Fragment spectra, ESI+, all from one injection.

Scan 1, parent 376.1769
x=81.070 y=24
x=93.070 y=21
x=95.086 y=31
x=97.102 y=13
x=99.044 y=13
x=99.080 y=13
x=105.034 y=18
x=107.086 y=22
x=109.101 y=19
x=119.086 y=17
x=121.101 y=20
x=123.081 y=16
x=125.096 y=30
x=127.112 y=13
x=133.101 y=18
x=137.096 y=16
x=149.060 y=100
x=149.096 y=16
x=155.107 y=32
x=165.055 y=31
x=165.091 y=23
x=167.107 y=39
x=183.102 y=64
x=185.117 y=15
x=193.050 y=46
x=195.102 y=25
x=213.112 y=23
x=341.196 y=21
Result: Tentative composition C20H26NO6+. This scan alone may not settle the call. Eluted at 200 s.
Peak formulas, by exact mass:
- 213.112: C11H17O4+
- 195.102: C11H15O3+
- 193.050: C10H9O4+
- 185.117: C10H17O3+
- 183.102: C10H15O3+
- 167.107: C10H15O2+
- 165.091: C10H13O2+
- 165.055: C9H9O3+
- 155.107: C9H15O2+
- 149.096: C10H13O+
- 149.060: C9H9O2+
- 137.096: C9H13O+
- 133.101: C10H13+
- 127.112: C8H15O+
- 125.096: C8H13O+
- 123.081: C8H11O+
- 121.101: C9H13+
- 119.086: C9H11+
- 109.101: C8H13+
- 107.086: C8H11+
- 105.034: C7H5O+
- 99.080: C6H11O+
- 99.044: C5H7O2+
- 97.102: C7H13+
- 95.086: C7H11+
- 93.070: C7H9+
- 81.070: C6H9+

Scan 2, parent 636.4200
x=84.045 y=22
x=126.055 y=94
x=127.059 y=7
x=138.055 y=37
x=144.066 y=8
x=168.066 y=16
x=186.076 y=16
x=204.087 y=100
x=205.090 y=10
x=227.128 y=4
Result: Fragments with one fitting formula: 144.066 C6H10NO3+, 84.045 C4H6NO+. Eluted at 201 s.

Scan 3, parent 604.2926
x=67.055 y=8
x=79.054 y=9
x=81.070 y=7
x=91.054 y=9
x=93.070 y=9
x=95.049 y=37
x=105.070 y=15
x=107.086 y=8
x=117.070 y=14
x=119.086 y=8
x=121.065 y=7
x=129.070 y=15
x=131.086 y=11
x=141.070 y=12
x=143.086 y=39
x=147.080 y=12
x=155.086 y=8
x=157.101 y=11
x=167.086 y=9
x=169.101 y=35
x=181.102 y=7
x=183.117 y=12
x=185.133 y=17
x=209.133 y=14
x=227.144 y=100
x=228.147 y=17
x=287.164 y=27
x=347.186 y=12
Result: Tentative composition C28H46NO13+. This scan alone may not settle the call. Eluted at 201 s.
Peak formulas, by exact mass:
- 347.186: C20H27O5+
- 287.164: C18H23O3+
- 227.144: C16H19O+
- 209.133: C16H17+
- 185.133: C14H17+
- 183.117: C14H15+
- 181.102: C14H13+
- 169.101: C13H13+
- 167.086: C13H11+
- 157.101: C12H13+
- 155.086: C12H11+
- 147.080: C10H11O+
- 143.086: C11H11+
- 141.070: C11H9+
- 131.086: C10H11+
- 129.070: C10H9+
- 121.065: C8H9O+
- 119.086: C9H11+
- 117.070: C9H9+
- 107.086: C8H11+
- 105.070: C8H9+
- 95.049: C6H7O+
- 93.070: C7H9+
- 91.054: C7H7+
- 81.070: C6H9+
- 79.054: C6H7+
- 67.055: C5H7+

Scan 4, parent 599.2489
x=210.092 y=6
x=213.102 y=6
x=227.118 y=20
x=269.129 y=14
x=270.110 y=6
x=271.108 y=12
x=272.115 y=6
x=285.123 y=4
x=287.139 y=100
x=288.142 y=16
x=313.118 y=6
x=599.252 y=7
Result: Likely formula C33H34N4O7 ([M+H]+, ion C33H35N4O7+). Eluted at 202 s.
Possible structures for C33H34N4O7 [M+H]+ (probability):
- C=CC1=C(C)C(=Cc2[nH]c(C(=O)c3[nH]c(C=C4NC(=O)C(C)=C4C=C)c(C)c3CCC(=O)O)c(CCC(=O)O)c2C)NC1=O (33%)
- none of these (67%)
Peak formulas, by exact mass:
- 599.252: C33H35N4O7+ precursor
- 313.118: C17H17N2O4+
- 287.139: C16H19N2O3+
- 285.123: C16H17N2O3+
- 272.115: C12H18NO6+
- 271.108: C15H15N2O3+
- 269.129: C16H17N2O2+
- 227.118: C14H15N2O+
- 213.102: C13H13N2O+
- 210.092: C14H12NO+

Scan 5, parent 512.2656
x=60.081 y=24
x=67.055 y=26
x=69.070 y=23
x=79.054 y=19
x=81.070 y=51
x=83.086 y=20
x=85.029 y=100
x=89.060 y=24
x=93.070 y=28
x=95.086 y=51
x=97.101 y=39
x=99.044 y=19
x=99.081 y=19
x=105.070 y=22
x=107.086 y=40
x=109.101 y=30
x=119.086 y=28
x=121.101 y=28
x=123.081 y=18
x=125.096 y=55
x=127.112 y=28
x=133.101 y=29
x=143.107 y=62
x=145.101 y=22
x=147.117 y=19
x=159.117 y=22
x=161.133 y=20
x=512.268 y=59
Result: Fragments with one fitting formula: 161.133 C12H17+, 159.117 C12H15+, 147.117 C11H15+, 145.101 C11H13+, 133.101 C10H13+, 121.101 C9H13+, 119.086 C9H11+, 109.101 C8H13+, 107.086 C8H11+, 105.070 C8H9+, 97.101 C7H13+, 95.086 C7H11+, 93.070 C7H9+, 89.060 C4H9O2+, 85.029 C4H5O2+, 83.086 C6H11+, 81.070 C6H9+, 79.054 C6H7+, 69.070 C5H9+, 67.055 C5H7+, 60.081 C3H10N+. Ranked ion formulas (unconfirmed): C29H38NO7+, score 0.34. Eluted at 202 s.

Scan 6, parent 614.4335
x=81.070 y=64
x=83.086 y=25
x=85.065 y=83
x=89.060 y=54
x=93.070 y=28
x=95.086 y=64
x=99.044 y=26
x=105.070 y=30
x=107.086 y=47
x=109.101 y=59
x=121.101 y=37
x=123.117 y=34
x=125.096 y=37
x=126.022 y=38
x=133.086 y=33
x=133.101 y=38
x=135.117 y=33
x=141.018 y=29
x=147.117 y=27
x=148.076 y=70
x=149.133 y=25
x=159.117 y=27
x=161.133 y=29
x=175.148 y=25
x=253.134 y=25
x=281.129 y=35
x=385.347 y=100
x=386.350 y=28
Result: Fragments with one fitting formula: 161.133 C12H17+, 159.117 C12H15+, 149.133 C11H17+, 147.117 C11H15+, 135.117 C10H15+, 133.101 C10H13+, 123.117 C9H15+, 121.101 C9H13+, 109.101 C8H13+, 107.086 C8H11+, 105.070 C8H9+, 95.086 C7H11+, 93.070 C7H9+, 89.060 C4H9O2+, 83.086 C6H11+, 81.070 C6H9+. Eluted at 202 s.

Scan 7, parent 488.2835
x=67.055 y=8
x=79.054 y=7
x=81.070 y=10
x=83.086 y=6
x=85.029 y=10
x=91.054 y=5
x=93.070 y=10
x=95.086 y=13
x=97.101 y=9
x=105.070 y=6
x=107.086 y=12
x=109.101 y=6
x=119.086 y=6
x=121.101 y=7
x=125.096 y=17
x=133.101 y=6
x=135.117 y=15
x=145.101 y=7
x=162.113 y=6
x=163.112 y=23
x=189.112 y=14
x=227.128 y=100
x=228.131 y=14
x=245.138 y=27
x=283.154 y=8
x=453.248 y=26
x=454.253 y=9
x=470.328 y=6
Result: Mass differences fit H2O + NH3 to 453.248. Fragments with one fitting formula: 145.101 C11H13+, 135.117 C10H15+, 133.101 C10H13+, 121.101 C9H13+, 119.086 C9H11+, 109.101 C8H13+, 107.086 C8H11+, 105.070 C8H9+, 97.101 C7H13+, 95.086 C7H11+, 93.070 C7H9+, 91.054 C7H7+, 85.029 C4H5O2+, 83.086 C6H11+, 81.070 C6H9+, 79.054 C6H7+, 67.055 C5H7+. Eluted at 203 s.

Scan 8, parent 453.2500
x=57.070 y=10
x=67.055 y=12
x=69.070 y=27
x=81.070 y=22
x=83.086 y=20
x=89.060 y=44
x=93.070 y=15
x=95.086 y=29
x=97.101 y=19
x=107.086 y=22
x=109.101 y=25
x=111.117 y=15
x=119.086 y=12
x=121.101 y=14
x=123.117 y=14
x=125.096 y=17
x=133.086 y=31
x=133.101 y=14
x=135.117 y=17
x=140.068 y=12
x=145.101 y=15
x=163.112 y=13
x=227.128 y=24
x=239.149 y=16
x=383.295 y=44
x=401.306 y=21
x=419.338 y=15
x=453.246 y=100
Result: Tentative composition C24H37O8+. Another ion of the same compound would help confirm this. Eluted at 203 s.
Peak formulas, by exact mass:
- 453.246: C24H37O8+ precursor
- 239.149: C10H23O6+
- 227.128: C12H19O4+
- 163.112: C11H15O+
- 145.101: C11H13+
- 135.117: C10H15+
- 133.101: C10H13+
- 133.086: C6H13O3+
- 125.096: C8H13O+
- 123.117: C9H15+
- 121.101: C9H13+
- 119.086: C9H11+
- 111.117: C8H15+
- 109.101: C8H13+
- 107.086: C8H11+
- 97.101: C7H13+
- 95.086: C7H11+
- 93.070: C7H9+
- 89.060: C4H9O2+
- 83.086: C6H11+
- 81.070: C6H9+
- 69.070: C5H9+
- 67.055: C5H7+
- 57.070: C4H9+

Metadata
Species: Homo sapiens
MS platform: Q Exactive
Method: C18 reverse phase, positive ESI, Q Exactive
Time: day 6
Material: feces
Extract: ethanol-water (9:1)
